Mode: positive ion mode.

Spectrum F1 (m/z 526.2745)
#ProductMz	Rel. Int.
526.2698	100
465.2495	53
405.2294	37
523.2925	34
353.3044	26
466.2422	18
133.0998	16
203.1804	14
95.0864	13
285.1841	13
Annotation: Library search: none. Formula: undetermined. Observed at 356 s.

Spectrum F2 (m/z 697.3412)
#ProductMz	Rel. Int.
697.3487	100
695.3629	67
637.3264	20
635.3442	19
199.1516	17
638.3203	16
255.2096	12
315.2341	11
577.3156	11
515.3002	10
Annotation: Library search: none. Formula: undetermined. Observed at 362 s.

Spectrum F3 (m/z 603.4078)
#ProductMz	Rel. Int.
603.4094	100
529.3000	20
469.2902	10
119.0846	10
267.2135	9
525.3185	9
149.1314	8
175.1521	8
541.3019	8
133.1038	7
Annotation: Assigned ions: 267.2135 C17H31S+, 119.0846 C9H11+. Best ion formula, uncertain: C36H59O5S+. Observed at 360 s.

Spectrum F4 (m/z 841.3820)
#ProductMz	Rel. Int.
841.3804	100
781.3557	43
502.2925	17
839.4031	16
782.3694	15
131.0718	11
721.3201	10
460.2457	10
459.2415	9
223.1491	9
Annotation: Best ion formula, uncertain: C39H62NaO18+. Another ion of the same compound would help confirm this. Estimated probability 0.74. Observed at 362 s.

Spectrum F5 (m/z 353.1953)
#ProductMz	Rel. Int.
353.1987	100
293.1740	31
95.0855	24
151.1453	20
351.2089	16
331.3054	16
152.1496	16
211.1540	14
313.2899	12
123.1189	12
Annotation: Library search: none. Formula: undetermined. Mass differences fit C2H4O2 to 293.1740. Low-mass fragments fit 95.0855 C7H11+. Observed at 350 s.

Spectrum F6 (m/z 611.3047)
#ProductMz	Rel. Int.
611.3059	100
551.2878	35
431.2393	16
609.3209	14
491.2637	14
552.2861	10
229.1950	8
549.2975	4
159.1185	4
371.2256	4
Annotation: Best ion formula, uncertain: C29H48NaO12+. A better scan would help confirm this. Observed at 361 s.

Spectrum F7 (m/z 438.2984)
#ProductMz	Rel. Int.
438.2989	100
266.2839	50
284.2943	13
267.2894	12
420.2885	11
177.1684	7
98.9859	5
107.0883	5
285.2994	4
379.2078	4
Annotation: Peaks explained: 420.2885 C21H43NO5P+, 284.2943 C18H38NO+, 266.2839 C18H36N+. A weak lead: LPE O-16:1, C21H44NO6P, [M+H]+. Estimated probability 0.58. Observed at 362 s.

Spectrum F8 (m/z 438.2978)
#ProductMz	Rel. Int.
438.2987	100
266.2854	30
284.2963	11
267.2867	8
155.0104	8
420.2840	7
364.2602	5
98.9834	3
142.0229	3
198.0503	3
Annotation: Composition C21H45NO6P+; not identified further. A better scan would help confirm this. Observed at 363 s.

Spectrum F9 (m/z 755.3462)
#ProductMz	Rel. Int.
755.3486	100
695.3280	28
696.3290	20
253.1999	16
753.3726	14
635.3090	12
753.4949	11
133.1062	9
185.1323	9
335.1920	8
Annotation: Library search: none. Formula: undetermined. Observed at 357 s.

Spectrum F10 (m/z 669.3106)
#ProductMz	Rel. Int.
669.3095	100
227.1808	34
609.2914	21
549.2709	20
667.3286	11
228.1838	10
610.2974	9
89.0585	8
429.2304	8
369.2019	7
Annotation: Best ion formula, uncertain: C31H50NaO14+. A better scan would help confirm this. Observed at 348 s.

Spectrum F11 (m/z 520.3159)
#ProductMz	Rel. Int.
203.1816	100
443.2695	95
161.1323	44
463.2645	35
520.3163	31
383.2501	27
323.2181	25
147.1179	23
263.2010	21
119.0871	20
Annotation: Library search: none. Formula: undetermined. Low-mass fragments fit 161.1323 C12H17+. Observed at 355 s.

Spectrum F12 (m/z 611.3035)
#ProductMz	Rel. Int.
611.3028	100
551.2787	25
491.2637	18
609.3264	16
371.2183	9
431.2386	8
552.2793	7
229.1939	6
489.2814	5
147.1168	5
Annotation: Best ion formula, uncertain: C29H48NaO12+. A better scan would help confirm this. Estimated probability 0.86. Observed at 360 s.

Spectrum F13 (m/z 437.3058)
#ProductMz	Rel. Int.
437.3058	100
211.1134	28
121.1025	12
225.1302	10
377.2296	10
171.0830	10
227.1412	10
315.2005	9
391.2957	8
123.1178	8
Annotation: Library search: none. Formula: undetermined. Observed at 353 s.

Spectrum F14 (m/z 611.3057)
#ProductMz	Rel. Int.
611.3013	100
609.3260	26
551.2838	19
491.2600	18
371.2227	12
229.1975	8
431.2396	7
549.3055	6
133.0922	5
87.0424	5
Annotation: Best ion formula, uncertain: C29H48NaO12+. A better scan would help confirm this. Observed at 359 s.

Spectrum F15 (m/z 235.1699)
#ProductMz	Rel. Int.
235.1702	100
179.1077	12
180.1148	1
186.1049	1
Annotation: Composition C15H23O2+; not identified further. A better scan would help confirm this. Observed at 358 s.

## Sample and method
Organism or sample type: Homo sapiens
Instrument: maXis impact HD
Study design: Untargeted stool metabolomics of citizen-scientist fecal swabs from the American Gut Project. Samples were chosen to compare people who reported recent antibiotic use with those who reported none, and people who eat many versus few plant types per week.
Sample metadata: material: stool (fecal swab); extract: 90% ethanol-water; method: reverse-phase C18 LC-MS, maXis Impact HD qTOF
Data set: American Gut Phase 1 - Metabolomics
Accession: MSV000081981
